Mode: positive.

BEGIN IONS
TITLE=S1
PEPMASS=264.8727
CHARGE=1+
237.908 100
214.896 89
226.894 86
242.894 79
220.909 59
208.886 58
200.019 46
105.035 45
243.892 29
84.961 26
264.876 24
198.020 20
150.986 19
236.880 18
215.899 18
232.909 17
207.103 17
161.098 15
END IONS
Reads as inorganic or metal-containing ion. tR 483 s.

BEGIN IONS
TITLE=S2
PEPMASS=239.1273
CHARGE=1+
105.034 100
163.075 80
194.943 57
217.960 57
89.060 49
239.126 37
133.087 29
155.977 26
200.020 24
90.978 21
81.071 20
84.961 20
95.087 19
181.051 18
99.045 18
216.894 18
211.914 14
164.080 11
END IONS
Ion formula C13H19O4+; adduct and structure open. A better scan would help confirm this. tR 484 s.

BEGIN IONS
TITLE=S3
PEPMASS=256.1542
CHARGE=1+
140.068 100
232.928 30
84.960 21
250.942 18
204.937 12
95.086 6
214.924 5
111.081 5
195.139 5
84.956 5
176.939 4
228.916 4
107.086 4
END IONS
Ion formula probably C13H22NO4+. Another ion of the same compound would help confirm this. Some main peaks are unassigned, so the spectrum may be mixed. tR 488 s.

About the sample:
Listed for the study as a whole: Homo sapiens, environmental samples
Acquired on: Orbitrap (Q-Exactive)
Preparation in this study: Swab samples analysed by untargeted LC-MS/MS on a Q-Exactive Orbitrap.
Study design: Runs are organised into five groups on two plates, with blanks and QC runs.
Run details: material: swab
MassIVE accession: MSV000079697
